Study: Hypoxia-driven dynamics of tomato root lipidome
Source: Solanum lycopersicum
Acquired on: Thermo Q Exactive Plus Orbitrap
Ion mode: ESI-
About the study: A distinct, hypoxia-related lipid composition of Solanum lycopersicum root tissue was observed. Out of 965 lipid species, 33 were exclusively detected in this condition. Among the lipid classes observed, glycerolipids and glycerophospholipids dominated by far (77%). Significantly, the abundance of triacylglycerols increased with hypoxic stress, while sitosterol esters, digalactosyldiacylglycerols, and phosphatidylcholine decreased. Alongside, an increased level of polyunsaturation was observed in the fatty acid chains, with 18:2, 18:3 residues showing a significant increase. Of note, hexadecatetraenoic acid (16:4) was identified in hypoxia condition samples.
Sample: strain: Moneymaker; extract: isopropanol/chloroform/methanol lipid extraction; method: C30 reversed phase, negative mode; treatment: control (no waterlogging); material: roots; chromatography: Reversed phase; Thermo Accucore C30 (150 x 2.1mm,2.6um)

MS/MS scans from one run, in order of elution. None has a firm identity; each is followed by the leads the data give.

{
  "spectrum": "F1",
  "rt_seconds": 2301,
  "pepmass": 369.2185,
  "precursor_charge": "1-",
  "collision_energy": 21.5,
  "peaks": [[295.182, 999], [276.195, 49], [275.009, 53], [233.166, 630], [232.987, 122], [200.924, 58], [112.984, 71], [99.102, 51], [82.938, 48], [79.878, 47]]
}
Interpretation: Best ion formula, uncertain: C22H29N2O3-. A better scan would help confirm this. (p = 0.82)

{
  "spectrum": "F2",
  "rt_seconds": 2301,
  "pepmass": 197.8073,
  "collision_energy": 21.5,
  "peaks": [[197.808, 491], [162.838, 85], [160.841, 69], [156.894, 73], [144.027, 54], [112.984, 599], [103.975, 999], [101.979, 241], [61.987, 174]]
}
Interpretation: Reads as inorganic or metal-containing ion. (p = 0.80) The spectrum may be mixed.

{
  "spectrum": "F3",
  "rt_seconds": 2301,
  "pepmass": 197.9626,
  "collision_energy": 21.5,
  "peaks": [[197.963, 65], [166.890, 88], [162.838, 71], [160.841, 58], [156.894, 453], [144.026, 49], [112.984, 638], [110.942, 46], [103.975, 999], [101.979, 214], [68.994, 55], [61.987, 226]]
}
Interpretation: Reads as inorganic or metal-containing ion. (p = 0.80)

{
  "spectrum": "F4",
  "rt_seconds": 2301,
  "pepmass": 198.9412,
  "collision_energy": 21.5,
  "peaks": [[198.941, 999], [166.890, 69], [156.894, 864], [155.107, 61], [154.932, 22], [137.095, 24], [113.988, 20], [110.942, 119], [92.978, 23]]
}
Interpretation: Reads as inorganic or metal-containing ion. (p = 0.80)

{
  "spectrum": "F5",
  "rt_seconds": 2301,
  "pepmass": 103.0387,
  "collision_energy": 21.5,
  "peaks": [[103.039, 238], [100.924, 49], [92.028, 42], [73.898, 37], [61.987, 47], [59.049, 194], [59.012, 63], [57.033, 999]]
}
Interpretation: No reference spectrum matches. No confident formula. Mass differences fit CO2 to 59.049, CH2O2 to 57.033.

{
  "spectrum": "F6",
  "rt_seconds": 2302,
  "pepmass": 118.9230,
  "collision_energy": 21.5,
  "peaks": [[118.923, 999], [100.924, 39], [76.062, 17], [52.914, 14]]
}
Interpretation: Reads as inorganic or metal-containing ion. A better scan would help confirm this. (p = 0.78) The spectrum may be mixed.

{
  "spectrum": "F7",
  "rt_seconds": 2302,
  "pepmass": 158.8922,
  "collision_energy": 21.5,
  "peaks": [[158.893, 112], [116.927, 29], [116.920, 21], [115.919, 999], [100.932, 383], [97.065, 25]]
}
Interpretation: Reads as inorganic or metal-containing ion. (p = 0.80) The spectrum may be mixed.

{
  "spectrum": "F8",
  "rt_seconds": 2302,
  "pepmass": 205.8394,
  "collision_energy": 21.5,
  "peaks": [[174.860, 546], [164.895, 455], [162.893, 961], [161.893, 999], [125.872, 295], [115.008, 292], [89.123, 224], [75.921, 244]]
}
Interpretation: Reads as inorganic or metal-containing ion. (p = 0.80)

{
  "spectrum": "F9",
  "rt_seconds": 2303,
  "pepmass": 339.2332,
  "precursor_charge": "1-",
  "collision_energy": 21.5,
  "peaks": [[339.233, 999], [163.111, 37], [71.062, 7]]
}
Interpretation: Composition C23H31O2-; not identified further. A better scan would help confirm this.

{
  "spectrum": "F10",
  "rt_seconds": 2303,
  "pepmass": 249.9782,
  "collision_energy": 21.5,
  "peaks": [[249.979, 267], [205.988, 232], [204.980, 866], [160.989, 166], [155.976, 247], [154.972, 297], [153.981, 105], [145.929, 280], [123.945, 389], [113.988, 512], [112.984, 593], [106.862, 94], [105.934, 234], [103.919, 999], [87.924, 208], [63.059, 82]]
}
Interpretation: Reads as inorganic or metal-containing ion. (p = 0.80)

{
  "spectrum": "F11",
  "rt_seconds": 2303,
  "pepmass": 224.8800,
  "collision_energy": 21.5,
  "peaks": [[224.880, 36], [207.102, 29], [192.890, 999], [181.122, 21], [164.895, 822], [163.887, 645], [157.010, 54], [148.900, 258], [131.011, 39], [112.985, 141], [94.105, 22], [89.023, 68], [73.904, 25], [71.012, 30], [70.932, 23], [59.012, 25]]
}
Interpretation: Reads as inorganic or metal-containing ion. (p = 0.80)

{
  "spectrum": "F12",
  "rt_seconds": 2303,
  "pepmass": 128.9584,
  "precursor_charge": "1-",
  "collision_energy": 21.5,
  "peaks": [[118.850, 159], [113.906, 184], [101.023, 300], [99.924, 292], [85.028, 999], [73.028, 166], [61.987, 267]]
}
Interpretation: Reads as inorganic or metal-containing ion. A better scan would help confirm this. (p = 0.78) The spectrum may be mixed.

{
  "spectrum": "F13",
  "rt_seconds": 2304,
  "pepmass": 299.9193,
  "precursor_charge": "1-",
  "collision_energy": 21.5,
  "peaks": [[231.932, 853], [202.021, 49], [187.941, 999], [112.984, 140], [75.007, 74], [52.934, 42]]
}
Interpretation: Reads as inorganic or metal-containing ion. A better scan would help confirm this. (p = 0.78)

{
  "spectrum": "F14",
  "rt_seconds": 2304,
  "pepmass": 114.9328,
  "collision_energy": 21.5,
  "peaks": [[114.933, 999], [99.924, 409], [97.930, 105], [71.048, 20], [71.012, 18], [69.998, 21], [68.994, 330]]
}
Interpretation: Reads as inorganic or metal-containing ion. A better scan would help confirm this. (p = 0.78) The spectrum may be mixed.

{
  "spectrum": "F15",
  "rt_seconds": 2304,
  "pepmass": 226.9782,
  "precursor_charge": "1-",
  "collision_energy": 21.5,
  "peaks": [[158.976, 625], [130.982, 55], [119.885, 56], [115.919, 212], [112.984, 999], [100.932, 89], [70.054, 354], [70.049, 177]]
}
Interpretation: Reads as inorganic or metal-containing ion. (p = 0.80)

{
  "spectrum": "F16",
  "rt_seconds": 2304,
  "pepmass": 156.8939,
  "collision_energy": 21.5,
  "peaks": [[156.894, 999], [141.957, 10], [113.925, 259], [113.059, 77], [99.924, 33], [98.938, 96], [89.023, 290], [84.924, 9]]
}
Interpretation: Reads as inorganic or metal-containing ion. (p = 0.80)

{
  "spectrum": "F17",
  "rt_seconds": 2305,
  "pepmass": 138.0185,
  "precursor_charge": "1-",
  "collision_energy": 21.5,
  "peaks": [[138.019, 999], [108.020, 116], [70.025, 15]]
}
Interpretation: Reads as inorganic or metal-containing ion. A better scan would help confirm this. (p = 0.78)

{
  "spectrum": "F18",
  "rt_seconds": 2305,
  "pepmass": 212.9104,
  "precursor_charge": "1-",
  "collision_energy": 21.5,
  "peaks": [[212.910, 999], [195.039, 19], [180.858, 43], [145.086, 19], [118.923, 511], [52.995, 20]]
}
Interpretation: Reads as inorganic or metal-containing ion. (p = 0.65)

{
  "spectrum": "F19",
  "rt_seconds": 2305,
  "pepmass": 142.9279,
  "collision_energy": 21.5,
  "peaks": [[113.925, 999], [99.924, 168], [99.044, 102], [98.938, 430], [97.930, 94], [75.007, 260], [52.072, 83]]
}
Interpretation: Reads as inorganic or metal-containing ion. (p = 0.80) The spectrum may be mixed.
